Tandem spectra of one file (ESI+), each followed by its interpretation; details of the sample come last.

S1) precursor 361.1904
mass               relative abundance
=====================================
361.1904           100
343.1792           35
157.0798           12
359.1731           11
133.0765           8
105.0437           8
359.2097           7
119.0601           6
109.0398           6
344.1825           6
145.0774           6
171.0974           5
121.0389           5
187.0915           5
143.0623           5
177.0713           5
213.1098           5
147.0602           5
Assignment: Ion formula probably C18H25F4N2O+. It comes off at 1.7 min.
Assigned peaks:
- 109.0398 C5H5N2O+
- 119.0601 C7H7N2+
- 121.0389 C6H5N2O+
- 143.0623 C6H8FN2O+
- 147.0602 C10H8F+
- 171.0974 C10H13F2+
- 177.0713 C11H10FO+
- 187.0915 C13H12F+
- 343.1792 C18H23F4N2+ (loss of H2O)
- 361.1904 C18H25F4N2O+ precursor

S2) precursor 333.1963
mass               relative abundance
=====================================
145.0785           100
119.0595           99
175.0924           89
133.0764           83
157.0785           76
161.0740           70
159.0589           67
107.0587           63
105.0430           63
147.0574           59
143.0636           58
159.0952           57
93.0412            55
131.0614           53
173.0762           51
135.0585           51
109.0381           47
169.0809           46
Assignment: Unknown. It comes off at 1.7 min.

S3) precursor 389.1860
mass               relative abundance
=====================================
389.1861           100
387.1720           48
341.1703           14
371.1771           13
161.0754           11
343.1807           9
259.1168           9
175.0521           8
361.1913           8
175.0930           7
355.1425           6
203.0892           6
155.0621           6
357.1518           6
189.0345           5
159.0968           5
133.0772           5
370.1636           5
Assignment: Ion formula probably C24H25N2O3+. A better scan would help confirm this. It comes off at 1.7 min.

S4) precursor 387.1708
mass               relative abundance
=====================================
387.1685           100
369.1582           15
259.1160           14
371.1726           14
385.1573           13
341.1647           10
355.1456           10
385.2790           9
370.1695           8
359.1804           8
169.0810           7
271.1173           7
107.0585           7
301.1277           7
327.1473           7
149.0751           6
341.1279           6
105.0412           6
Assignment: Ion formula probably C24H23N2O3+. It comes off at 1.7 min.

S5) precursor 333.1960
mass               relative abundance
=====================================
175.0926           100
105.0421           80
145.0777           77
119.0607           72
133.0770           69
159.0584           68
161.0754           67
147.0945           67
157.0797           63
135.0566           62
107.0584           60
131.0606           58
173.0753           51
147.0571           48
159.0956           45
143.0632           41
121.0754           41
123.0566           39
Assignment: By mass alone: 119.0607 C7H7N2+. It comes off at 1.7 min.

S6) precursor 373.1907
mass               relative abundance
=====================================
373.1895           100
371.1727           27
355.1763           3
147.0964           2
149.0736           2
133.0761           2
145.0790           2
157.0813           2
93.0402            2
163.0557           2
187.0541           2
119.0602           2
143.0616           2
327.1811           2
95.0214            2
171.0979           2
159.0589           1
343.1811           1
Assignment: By mass alone: 119.0602 C7H7N2+. It comes off at 1.7 min.

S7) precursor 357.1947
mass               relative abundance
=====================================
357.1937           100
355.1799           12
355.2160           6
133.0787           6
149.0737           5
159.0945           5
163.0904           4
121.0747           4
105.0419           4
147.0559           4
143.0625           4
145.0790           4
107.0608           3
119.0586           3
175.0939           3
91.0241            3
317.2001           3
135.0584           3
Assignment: By mass alone: 107.0608 C6H7N2+. It comes off at 1.7 min.

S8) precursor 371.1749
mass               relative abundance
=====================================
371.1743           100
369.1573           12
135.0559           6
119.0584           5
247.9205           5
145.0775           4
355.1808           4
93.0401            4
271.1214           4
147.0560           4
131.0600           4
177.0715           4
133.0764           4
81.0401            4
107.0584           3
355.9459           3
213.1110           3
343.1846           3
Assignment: No confident match or formula. It comes off at 1.8 min.

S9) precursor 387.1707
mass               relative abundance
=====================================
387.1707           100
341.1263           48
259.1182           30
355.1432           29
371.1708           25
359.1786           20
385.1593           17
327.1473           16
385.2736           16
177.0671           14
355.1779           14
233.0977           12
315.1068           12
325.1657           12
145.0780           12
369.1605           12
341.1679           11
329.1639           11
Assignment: Ion formula probably C24H23N2O3+. A better scan would help confirm this. It comes off at 1.9 min.

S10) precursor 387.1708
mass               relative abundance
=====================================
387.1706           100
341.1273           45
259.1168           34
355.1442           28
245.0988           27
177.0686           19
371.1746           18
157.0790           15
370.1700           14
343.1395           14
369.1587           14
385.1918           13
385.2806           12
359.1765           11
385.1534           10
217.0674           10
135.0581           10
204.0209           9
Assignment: Ion formula probably C24H23N2O3+. A better scan would help confirm this. It comes off at 1.9 min.

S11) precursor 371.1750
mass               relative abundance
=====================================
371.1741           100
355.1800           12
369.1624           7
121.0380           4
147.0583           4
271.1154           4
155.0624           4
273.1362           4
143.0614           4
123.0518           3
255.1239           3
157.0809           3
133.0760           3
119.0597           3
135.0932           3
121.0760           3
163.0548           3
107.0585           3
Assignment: By mass alone: 163.0548 C13H7+. It comes off at 1.9 min.

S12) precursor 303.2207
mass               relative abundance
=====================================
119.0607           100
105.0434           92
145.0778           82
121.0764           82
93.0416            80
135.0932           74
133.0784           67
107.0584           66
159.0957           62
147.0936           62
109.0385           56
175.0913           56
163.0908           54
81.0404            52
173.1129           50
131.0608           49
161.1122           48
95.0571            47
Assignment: Unknown. It comes off at 1.9 min.

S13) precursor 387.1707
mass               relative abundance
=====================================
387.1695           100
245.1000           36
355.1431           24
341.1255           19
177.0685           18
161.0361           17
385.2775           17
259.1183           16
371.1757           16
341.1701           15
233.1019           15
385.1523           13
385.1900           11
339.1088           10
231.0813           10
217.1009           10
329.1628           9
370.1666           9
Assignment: Ion formula probably C24H23N2O3+. A better scan would help confirm this. It comes off at 1.9 min.

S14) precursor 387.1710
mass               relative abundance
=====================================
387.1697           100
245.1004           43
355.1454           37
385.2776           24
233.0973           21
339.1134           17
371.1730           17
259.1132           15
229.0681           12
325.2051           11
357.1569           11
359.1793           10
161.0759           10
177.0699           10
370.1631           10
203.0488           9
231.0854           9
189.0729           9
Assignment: Ion formula probably C24H23N2O3+. A better scan would help confirm this. It comes off at 1.9 min.

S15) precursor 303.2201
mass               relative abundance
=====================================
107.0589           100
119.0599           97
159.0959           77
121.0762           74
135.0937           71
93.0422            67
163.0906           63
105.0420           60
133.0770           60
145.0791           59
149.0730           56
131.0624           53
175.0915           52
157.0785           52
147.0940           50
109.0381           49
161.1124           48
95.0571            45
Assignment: Unknown. It comes off at 1.9 min.

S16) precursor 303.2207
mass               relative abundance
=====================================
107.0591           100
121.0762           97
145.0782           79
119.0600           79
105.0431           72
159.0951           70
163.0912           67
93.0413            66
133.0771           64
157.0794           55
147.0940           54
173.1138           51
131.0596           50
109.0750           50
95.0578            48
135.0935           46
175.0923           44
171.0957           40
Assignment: Not annotated. It comes off at 2.0 min.

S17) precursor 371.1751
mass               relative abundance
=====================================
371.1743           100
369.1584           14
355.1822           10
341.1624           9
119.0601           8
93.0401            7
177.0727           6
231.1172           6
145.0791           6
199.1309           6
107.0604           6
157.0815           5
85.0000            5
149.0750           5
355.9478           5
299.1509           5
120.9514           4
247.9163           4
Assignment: By mass alone: 119.0601 C7H7N2+, 107.0604 C6H7N2+. It comes off at 2.0 min.

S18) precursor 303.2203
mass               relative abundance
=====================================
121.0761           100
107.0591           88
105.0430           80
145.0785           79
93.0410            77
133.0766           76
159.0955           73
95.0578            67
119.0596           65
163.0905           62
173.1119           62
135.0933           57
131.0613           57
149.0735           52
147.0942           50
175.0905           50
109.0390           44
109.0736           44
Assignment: No confident match or formula. It comes off at 2.0 min.

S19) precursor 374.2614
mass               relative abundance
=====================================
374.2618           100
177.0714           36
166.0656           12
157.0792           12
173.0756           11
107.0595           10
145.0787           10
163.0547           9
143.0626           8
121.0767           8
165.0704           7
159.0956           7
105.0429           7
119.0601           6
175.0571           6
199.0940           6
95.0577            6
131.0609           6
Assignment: By mass alone: 166.0656 C12H8N+, 165.0704 C13H9+, 163.0547 C13H7+, 119.0601 C7H7N2+. It comes off at 2.0 min.

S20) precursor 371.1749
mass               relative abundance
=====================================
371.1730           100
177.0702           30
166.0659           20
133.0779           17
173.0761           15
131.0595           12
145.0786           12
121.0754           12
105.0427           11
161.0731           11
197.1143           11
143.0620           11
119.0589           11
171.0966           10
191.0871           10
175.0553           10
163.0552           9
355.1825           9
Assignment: No confident match or formula. It comes off at 2.1 min.

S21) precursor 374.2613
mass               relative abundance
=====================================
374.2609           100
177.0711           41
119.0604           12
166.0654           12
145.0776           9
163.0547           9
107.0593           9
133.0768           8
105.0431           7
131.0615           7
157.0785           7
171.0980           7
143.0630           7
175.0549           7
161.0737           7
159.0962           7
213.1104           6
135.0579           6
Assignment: By mass alone: 163.0547 C13H7+, 119.0604 C7H7N2+. It comes off at 2.1 min.

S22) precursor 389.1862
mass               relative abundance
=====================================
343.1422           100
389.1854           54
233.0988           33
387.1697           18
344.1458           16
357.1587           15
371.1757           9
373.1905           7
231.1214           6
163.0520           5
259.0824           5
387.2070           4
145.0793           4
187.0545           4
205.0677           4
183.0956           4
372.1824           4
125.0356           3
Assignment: Ion formula probably C24H25N2O3+. A better scan would help confirm this. It comes off at 2.1 min.

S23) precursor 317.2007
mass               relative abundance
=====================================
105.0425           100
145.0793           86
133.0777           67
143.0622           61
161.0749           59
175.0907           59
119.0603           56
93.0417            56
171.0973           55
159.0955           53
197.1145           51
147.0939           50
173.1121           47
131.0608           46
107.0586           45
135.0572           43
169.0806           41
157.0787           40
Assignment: By mass alone: 119.0603 C7H7N2+. It comes off at 2.1 min.

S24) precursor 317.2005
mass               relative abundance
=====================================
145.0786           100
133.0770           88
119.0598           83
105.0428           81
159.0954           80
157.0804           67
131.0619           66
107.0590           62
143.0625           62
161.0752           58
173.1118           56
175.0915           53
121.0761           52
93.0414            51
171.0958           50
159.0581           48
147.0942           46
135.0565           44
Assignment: By mass alone: 119.0598 C7H7N2+. It comes off at 2.1 min.

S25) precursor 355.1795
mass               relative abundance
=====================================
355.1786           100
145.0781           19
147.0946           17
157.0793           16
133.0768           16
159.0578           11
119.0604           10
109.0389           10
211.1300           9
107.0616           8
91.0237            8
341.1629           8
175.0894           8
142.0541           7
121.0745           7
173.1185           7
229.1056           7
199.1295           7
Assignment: By mass alone: 119.0604 C7H7N2+. It comes off at 2.1 min.

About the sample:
Source: Sarcophyton glaucum
Instrument: maXis
Preparation in this study: Dried coral extracted with dichloromethane-methanol (1:1); reverse phase C18 LC, ESI positive, maXis QTOF; technical replicates and duplicate injections; internal standard added.
Run details: strain: S. glaucum clade D; setting: Turtle Cove; material: soft coral crude extract; extract: dichloromethane-methanol (1:1); latitude and longitude as deposited: 7.08 N, 134.26 E; method: C18 reverse phase, ESI positive, maXis
Project: Sarcophyton coral samples from Palau
MassIVE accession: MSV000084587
